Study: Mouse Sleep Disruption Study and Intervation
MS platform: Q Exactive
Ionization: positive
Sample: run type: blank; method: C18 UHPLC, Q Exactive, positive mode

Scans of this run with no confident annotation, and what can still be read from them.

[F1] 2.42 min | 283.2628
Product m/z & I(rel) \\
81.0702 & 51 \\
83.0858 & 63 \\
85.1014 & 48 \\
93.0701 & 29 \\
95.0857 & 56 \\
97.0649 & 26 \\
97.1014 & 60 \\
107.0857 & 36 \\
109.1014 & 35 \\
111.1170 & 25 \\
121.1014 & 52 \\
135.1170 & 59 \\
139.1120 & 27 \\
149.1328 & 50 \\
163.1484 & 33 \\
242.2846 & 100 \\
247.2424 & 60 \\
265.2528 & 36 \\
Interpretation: Composition C18H35O2+; not identified further. Estimated probability 1.00.
Assigned peaks: 265.2528 = C18H33O+ (loss of H2O) | 247.2424 = C18H31+ (loss of 2 H2O) | 149.1328 = C11H17+ (loss of C7H18O2) | 139.1120 = C9H15O+ (loss of C9H20O) | 135.1170 = C10H15+ (loss of C8H20O2) | 121.1014 = C9H13+ (loss of C9H22O2) | 111.1170 = C8H15+ (loss of C10H20O2) | 109.1014 = C8H13+ (loss of C10H22O2) | 107.0857 = C8H11+ (loss of C10H24O2) | 97.1014 = C7H13+ (loss of C11H22O2) | 97.0649 = C6H9O+ (loss of C12H26O) | 95.0857 = C7H11+ (loss of C11H24O2) | 93.0701 = C7H9+ (loss of C11H26O2) | 85.1014 = C6H13+ (loss of C12H22O2) | 83.0858 = C6H11+ | 81.0702 = C6H9+

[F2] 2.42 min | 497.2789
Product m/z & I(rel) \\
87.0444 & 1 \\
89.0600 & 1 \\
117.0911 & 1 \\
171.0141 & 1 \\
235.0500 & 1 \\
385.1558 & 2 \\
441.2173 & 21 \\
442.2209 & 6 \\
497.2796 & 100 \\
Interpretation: C28H43NaO4P+; most likely C28H43O4P as [M+Na]+. No structure assigned. Class: Organic phosphoric acids and derivatives. This ion alone may not settle the call. Estimated probability 0.84.
Assigned peaks: 497.2796 = C28H43NaO4P+ precursor | 441.2173 = C24H35NaO4P+ (loss of C4H8) | 385.1558 = C20H27NaO4P+ (loss of C8H16)

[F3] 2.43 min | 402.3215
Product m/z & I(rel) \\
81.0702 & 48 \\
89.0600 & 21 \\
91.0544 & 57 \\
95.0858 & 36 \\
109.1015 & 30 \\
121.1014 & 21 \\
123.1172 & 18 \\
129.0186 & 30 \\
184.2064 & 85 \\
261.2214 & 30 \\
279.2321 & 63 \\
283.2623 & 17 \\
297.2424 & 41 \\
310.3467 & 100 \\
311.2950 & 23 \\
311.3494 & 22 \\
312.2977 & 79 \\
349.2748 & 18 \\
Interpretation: Best ion formula, uncertain: C22H44NO5+. Estimated probability 0.55.
Assigned peaks: 349.2748 = C22H37O3+ (loss of 2 H2O + NH3) | 311.2950 = C20H39O2+ (loss of C2H5NO3) | 297.2424 = C18H33O3+ (loss of C4H11NO2) | 283.2623 = C18H35O2+ (loss of C4H9NO3) | 184.2064 = C12H26N+ | 129.0186 = C5H5O4+ | 123.1172 = C9H15+ | 121.1014 = C9H13+ | 109.1015 = C8H13+ | 95.0858 = C7H11+ | 91.0544 = C7H7+ | 81.0702 = C6H9+

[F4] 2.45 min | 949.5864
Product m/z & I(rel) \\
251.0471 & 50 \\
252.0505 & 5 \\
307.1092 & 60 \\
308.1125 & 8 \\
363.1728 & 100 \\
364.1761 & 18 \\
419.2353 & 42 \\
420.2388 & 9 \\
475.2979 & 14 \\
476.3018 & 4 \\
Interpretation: Best ion formula, uncertain: C56H87O8P2+. Estimated probability 0.68.
Structure candidates for C28H43O4P [2M+H]+, most likely first: bis(2,4-ditert-butylphenyl) hydrogen phosphate, CC(C)(C)c1ccc(OP(=O)(O)Oc2ccc(C(C)(C)C)cc2C(C)(C)C)c(C(C)(C)C)c1: 30% | other: 70%
Assigned peaks: 251.0471 = C12H12O4P+

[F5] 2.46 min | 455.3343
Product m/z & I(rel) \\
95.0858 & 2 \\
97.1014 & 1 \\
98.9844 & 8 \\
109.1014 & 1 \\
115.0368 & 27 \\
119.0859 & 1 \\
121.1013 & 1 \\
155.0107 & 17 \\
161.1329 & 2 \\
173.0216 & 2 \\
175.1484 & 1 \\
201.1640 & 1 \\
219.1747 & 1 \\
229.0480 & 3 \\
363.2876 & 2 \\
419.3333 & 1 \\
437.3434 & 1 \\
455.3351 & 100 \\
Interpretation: Best ion formula, uncertain: C24H48NaO6+. Estimated probability 0.70.
Assigned peaks: 455.3351 = C24H48NaO6+ precursor | 219.1747 = C15H23O+ | 201.1640 = C15H21+ | 175.1484 = C13H19+ | 161.1329 = C12H17+ | 121.1013 = C9H13+ | 119.0859 = C9H11+ | 115.0368 = C3H8NaO3+ | 109.1014 = C8H13+ | 97.1014 = C7H13+ | 95.0858 = C7H11+

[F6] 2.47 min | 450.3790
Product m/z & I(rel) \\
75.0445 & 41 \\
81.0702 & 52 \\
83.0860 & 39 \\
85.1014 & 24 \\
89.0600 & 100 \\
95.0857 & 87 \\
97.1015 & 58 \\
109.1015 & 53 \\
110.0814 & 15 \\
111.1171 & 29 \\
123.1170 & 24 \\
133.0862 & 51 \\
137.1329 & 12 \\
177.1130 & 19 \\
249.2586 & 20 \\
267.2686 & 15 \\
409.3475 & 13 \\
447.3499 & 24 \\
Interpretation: Best ion formula, uncertain: C24H52NO6+. This ion alone may not settle the call. Estimated probability 0.69.
Assigned peaks: 137.1329 = C10H17+ | 123.1170 = C9H15+ | 111.1171 = C8H15+ | 109.1015 = C8H13+ | 97.1015 = C7H13+ | 95.0857 = C7H11+ | 85.1014 = C6H13+ | 83.0860 = C6H11+ | 81.0702 = C6H9+ | 75.0445 = C3H7O2+

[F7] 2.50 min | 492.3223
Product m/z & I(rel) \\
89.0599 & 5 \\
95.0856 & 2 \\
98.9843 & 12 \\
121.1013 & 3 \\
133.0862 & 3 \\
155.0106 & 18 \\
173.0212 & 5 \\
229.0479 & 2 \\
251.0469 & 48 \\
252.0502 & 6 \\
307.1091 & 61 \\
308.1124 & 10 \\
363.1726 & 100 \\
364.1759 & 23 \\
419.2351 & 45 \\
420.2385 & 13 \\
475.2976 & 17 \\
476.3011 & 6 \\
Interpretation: Tentatively bis(2,4-ditert-butylphenyl) hydrogen phosphate, CC(C)(C)c1ccc(OP(=O)(O)Oc2ccc(C(C)(C)C)cc2C(C)(C)C)c(C(C)(C)C)c1 (C28H43O4P, [M+NH4]+). Estimated probability 0.62.
Structure candidates for C28H43O4P [M+NH4]+, most likely first: bis(2,4-ditert-butylphenyl) hydrogen phosphate, CC(C)(C)c1ccc(OP(=O)(O)Oc2ccc(C(C)(C)C)cc2C(C)(C)C)c(C(C)(C)C)c1: 62% | bis(2,6-ditert-butylphenyl) hydrogen phosphate, CC(C)(C)c1cccc(C(C)(C)C)c1OP(=O)(O)Oc1c(C(C)(C)C)cccc1C(C)(C)C: 4% | bis(3,5-ditert-butylphenyl) hydrogen phosphate, CC(C)(C)c1cc(OP(=O)(O)Oc2cc(C(C)(C)C)cc(C(C)(C)C)c2)cc(C(C)(C)C)c1: 3% | other: 31%
Assigned peaks: 475.2976 = C28H44O4P+ (loss of NH3) | 419.2351 = C24H36O4P+ (loss of C4H11N) | 363.1726 = C20H28O4P+ (loss of C8H19N) | 307.1091 = C16H20O4P+ (loss of C12H27N) | 251.0469 = C12H12O4P+ | 98.9843 = H4O4P+

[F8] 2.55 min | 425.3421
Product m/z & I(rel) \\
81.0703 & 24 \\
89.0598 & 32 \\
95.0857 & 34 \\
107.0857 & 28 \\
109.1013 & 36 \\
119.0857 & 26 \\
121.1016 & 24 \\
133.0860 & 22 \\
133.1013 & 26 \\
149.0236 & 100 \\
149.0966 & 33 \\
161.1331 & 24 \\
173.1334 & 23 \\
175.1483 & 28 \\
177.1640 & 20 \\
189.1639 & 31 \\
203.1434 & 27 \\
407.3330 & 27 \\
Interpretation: Composition C29H45O2+; not identified further. Estimated probability 0.92.
Assigned peaks: 407.3330 = C29H43O+ (loss of H2O) | 203.1434 = C14H19O+ | 189.1639 = C14H21+ | 177.1640 = C13H21+ | 175.1483 = C13H19+ | 173.1334 = C13H17+ | 161.1331 = C12H17+ | 149.0966 = C10H13O+ | 133.1013 = C10H13+ | 121.1016 = C9H13+ | 119.0857 = C9H11+ | 109.1013 = C8H13+ | 107.0857 = C8H11+ | 95.0857 = C7H11+ | 81.0703 = C6H9+

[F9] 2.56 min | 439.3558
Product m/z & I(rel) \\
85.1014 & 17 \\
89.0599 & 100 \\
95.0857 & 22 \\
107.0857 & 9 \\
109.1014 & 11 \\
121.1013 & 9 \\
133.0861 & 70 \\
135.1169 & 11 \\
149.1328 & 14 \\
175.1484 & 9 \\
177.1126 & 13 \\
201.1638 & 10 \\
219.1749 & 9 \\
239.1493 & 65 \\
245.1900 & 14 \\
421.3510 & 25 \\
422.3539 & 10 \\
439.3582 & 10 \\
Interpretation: Small ions: 149.1328 C11H17+, 135.1169 C10H15+, 121.1013 C9H13+, 109.1014 C8H13+, 107.0857 C8H11+, 95.0857 C7H11+, 89.0599 C4H9O2+, 85.1014 C6H13+. Commonly read as 89.0599 (polyethylene glycol unit), though other structures fit.

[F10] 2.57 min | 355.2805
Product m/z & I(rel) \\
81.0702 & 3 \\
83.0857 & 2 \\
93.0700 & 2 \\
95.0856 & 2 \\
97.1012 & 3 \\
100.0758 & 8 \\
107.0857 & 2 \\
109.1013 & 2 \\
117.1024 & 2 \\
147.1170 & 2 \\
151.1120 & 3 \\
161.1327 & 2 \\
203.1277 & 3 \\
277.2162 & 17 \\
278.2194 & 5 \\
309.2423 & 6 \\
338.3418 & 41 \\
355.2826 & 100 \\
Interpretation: Composition C19H40NaO4+; not identified further. This ion alone may not settle the call.

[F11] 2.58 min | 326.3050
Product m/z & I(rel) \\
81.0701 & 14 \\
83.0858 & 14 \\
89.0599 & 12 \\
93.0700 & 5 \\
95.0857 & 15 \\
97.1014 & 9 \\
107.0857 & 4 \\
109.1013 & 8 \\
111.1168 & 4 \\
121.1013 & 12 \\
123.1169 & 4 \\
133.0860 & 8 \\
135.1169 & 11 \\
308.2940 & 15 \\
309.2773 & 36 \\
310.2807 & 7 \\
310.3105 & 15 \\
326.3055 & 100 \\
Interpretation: Tentatively the lipid NAE 18:1 (C20H39NO2, [M+H]+). Estimated probability 0.51.
Assigned peaks: 326.3055 = C20H40NO2+ precursor | 309.2773 = C20H37O2+ (loss of NH3) | 308.2940 = C20H38NO+ (loss of H2O) | 135.1169 = C10H15+ (loss of C10H25NO2) | 123.1169 = C9H15+ | 121.1013 = C9H13+ | 111.1168 = C8H15+ | 109.1013 = C8H13+ | 107.0857 = C8H11+ | 97.1014 = C7H13+ | 95.0857 = C7H11+ | 93.0700 = C7H9+ | 83.0858 = C6H11+ | 81.0701 = C6H9+

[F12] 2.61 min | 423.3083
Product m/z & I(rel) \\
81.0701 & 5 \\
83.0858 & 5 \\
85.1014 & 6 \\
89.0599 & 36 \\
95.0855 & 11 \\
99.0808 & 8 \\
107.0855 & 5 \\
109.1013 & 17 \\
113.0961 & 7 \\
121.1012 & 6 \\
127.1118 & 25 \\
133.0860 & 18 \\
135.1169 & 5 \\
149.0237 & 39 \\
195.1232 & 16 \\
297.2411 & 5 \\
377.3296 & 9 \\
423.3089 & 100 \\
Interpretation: Small ions: 135.1169 C10H15+, 121.1012 C9H13+, 109.1013 C8H13+, 107.0855 C8H11+, 95.0855 C7H11+, 89.0599 C4H9O2+, 85.1014 C6H13+, 83.0858 C6H11+, 81.0701 C6H9+. Commonly read as 89.0599 (polyethylene glycol unit), though other structures fit.

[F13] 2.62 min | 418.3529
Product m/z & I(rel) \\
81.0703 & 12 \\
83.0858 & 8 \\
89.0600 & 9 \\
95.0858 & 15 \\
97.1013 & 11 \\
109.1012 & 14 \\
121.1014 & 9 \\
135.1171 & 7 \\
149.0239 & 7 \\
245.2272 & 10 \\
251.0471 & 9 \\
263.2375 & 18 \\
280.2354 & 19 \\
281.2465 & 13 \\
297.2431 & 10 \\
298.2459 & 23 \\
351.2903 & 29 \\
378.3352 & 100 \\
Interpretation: Small ions: 135.1171 C10H15+, 121.1014 C9H13+, 109.1012 C8H13+, 97.1013 C7H13+, 95.0858 C7H11+, 89.0600 C4H9O2+, 83.0858 C6H11+, 81.0703 C6H9+.

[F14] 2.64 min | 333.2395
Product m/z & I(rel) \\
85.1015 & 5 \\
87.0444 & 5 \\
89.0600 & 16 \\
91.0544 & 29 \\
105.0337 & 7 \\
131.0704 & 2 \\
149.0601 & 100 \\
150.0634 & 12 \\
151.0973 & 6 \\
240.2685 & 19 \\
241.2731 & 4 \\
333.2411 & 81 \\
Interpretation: Small ions: 91.0544 C7H7+, 89.0600 C4H9O2+, 85.1015 C6H13+. Commonly read as 91.0544 (benzyl or tropylium), 89.0600 (polyethylene glycol unit), though other structures fit. Ranked ion formulas (unconfirmed): C16H33N2O5+ 0.17.

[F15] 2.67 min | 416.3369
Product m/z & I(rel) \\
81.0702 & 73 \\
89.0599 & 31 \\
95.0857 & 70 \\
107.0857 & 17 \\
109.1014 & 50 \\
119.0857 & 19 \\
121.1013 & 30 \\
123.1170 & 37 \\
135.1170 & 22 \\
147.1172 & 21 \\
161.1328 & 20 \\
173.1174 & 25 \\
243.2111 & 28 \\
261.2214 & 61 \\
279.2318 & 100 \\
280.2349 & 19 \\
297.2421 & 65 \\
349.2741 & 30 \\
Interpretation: Small ions: 161.1328 C12H17+, 147.1172 C11H15+, 135.1170 C10H15+, 123.1170 C9H15+, 121.1013 C9H13+, 119.0857 C9H11+, 109.1014 C8H13+, 107.0857 C8H11+, 95.0857 C7H11+, 89.0599 C4H9O2+, 81.0702 C6H9+. Commonly read as 89.0599 (polyethylene glycol unit), though other structures fit. Ranked ion formulas (unconfirmed): C23H46NO5+ 0.25.

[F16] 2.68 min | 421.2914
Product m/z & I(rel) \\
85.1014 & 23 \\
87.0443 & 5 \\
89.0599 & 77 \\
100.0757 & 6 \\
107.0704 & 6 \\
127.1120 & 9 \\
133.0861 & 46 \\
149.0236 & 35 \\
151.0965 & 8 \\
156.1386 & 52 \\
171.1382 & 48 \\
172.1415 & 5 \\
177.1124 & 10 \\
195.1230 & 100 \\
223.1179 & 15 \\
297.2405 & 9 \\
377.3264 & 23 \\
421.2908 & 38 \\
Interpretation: Small ions: 107.0704 C4H11O3+, 89.0599 C4H9O2+, 85.1014 C6H13+. Commonly read as 89.0599 (polyethylene glycol unit), though other structures fit. Ranked ion formulas (unconfirmed): C20H41N2O7+ 0.14.

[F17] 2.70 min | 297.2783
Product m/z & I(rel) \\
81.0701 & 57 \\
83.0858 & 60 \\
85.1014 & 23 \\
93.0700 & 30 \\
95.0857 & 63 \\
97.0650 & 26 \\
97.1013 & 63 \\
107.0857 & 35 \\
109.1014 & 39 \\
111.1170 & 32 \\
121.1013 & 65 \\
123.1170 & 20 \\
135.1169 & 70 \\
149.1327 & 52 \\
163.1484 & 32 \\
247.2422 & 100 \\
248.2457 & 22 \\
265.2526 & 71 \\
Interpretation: C19H37O2+; most likely C19H36O2 as [M+H]+. No structure assigned. Estimated probability 0.84.
Assigned peaks: 265.2526 = C18H33O+ (loss of CH4O) | 247.2422 = C18H31+ (loss of CH6O2) | 163.1484 = C12H19+ (loss of C7H18O2) | 149.1327 = C11H17+ (loss of C8H20O2) | 135.1169 = C10H15+ (loss of C9H22O2) | 123.1170 = C9H15+ (loss of C10H22O2) | 121.1013 = C9H13+ (loss of C10H24O2) | 111.1170 = C8H15+ (loss of C11H22O2) | 109.1014 = C8H13+ (loss of C11H24O2) | 107.0857 = C8H11+ (loss of C11H26O2) | 97.1013 = C7H13+ | 97.0650 = C6H9O+ | 95.0857 = C7H11+ | 93.0700 = C7H9+ | 85.1014 = C6H13+ | 83.0858 = C6H11+ | 81.0701 = C6H9+

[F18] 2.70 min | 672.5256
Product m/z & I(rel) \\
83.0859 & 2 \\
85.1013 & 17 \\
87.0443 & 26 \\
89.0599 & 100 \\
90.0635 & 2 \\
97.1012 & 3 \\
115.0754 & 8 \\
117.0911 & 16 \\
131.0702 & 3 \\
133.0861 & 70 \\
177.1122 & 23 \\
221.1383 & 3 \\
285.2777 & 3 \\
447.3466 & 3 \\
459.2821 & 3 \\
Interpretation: C34H74NO11+; most likely C34H70O11 as [M+NH4]+. No structure assigned. Estimated probability 0.89.
Structure candidates for C34H70O11 [M+NH4]+, most likely first: CCCCCCCCCCCCCCOCCOCCOCCOCCOCCOCCOCCOCCOCCOCCO: 28% | CCCCCCCCCCCCC(C)OCCOCCOCCOCCOCCOCCOCCOCCOCCOCCO (in silico): 5% | other: 67%
Assigned peaks: 177.1122 = C8H17O4+ | 133.0861 = C6H13O3+ | 117.0911 = C6H13O2+ | 115.0754 = C6H11O2+ | 89.0599 = C4H9O2+ | 87.0443 = C4H7O2+ | 85.1013 = C6H13+

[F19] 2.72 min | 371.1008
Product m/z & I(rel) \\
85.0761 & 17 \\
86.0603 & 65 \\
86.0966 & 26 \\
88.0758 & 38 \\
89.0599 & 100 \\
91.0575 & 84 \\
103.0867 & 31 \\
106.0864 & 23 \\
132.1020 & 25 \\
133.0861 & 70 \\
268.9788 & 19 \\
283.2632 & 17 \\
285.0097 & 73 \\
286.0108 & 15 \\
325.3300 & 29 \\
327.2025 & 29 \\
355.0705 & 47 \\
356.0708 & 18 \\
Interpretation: Best ion formula, uncertain: C17H20KN2O5+. Estimated probability 0.53.
Assigned peaks: 355.0705 = C16H16KN2O5+ (loss of CH4) | 132.1020 = C6H14NO2+ | 106.0864 = C4H12NO2+ | 103.0867 = C4H11N2O+ | 88.0758 = C4H10NO+ | 86.0966 = C5H12N+ | 86.0603 = C4H8NO+ | 85.0761 = C4H9N2+

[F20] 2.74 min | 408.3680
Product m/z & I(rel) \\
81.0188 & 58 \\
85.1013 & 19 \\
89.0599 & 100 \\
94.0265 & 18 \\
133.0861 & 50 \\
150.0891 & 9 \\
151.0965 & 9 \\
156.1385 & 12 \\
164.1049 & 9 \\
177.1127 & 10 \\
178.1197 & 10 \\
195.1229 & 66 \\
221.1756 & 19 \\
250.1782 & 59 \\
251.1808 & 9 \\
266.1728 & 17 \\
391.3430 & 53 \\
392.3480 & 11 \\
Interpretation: Tentatively 2-[2-[2-(2-tetradecoxyethoxy)ethoxy]ethoxy]ethanol, CCCCCCCCCCCCCCOCCOCCOCCOCCO or a related isomer (C22H46O5, [M+NH4]+). Estimated probability 0.50.
Structure candidates for C22H46O5 [M+NH4]+, most likely first: 2-[2-[2-(2-tetradecoxyethoxy)ethoxy]ethoxy]ethanol, CCCCCCCCCCCCCCOCCOCCOCCOCCO: 41% | other: 59%
Assigned peaks: 391.3430 = C22H47O5+ (loss of NH3) | 221.1756 = C11H25O4+ (loss of C11H25NO) | 195.1229 = C8H19O5+ | 156.1385 = C9H18NO+ | 151.0965 = C6H15O4+ | 85.1013 = C6H13+ | 81.0188 = CH5O4+

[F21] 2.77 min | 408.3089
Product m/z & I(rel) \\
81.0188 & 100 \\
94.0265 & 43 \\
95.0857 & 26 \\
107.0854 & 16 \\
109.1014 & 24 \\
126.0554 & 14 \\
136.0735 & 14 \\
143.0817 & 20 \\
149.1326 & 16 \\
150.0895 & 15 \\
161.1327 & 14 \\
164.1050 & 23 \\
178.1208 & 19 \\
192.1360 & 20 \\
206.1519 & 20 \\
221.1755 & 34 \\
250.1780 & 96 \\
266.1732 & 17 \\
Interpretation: Small ions: 161.1327 C12H17+, 149.1326 C11H17+, 109.1014 C8H13+, 107.0854 C8H11+, 95.0857 C7H11+.

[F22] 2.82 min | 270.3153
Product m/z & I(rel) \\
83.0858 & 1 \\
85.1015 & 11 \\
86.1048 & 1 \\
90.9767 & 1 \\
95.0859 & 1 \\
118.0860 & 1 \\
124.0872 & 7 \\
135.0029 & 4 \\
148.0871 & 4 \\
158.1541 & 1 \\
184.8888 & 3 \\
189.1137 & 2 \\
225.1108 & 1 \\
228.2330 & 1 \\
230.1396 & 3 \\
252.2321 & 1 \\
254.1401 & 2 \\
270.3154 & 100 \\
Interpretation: Best ion formula, uncertain: C18H40N+.

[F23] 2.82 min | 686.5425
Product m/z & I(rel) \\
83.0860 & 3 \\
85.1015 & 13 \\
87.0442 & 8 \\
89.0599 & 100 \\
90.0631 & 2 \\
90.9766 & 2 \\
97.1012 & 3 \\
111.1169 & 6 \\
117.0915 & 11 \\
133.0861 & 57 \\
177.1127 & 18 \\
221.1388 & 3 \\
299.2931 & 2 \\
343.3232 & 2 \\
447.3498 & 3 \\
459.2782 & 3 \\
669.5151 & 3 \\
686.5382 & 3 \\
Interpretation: Tentatively CCCCCCCCCCCCCCCOCCOCCOCCOCCOCCOCCOCCOCCOCCOCCO or a related isomer (C35H72O11, [M+NH4]+). Estimated probability 0.63.
Structure candidates for C35H72O11 [M+NH4]+, most likely first: CCCCCCCCCCCCCCCOCCOCCOCCOCCOCCOCCOCCOCCOCCOCCO: 63% | other: 37%
Assigned peaks: 686.5382 = C35H76NO11+ precursor | 177.1127 = C8H17O4+ | 133.0861 = C6H13O3+ | 117.0915 = C6H13O2+ | 111.1169 = C8H15+ | 89.0599 = C4H9O2+ | 87.0442 = C4H7O2+ | 85.1015 = C6H13+

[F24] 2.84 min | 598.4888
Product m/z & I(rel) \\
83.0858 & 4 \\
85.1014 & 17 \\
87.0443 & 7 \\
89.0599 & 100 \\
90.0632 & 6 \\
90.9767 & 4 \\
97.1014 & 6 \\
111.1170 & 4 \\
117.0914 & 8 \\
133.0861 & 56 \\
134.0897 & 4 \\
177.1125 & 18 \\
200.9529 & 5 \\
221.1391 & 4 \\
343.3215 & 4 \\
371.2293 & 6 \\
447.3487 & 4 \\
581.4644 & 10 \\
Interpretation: Tentatively CCCCCCCCCCCCCCCOCCOCCOCCOCCOCCOCCOCCOCCO or a related isomer (C31H64O9, [M+NH4]+). Class: Organooxygen compounds. Estimated probability 0.68.
Structure candidates for C31H64O9 [M+NH4]+, most likely first: CCCCCCCCCCCCCCCOCCOCCOCCOCCOCCOCCOCCOCCO: 68% | other: 32%
Assigned peaks: 581.4644 = C31H65O9+ (loss of NH3) | 371.2293 = C16H35O9+ | 117.0914 = C6H13O2+ | 97.1014 = C7H13+ | 87.0443 = C4H7O2+ | 85.1014 = C6H13+ | 83.0858 = C6H11+

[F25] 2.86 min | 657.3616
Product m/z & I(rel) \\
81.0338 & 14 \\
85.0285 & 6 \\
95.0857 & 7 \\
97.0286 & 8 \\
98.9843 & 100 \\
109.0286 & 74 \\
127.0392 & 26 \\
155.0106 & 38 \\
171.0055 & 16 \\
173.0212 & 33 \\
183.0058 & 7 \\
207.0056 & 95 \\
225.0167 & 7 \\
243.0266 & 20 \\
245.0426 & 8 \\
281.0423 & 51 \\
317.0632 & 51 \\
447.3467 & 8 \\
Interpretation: Small ions: 95.0857 C7H11+, 85.0285 C4H5O2+. Ranked ion formulas (unconfirmed): C30H58O13P+ 0.13.
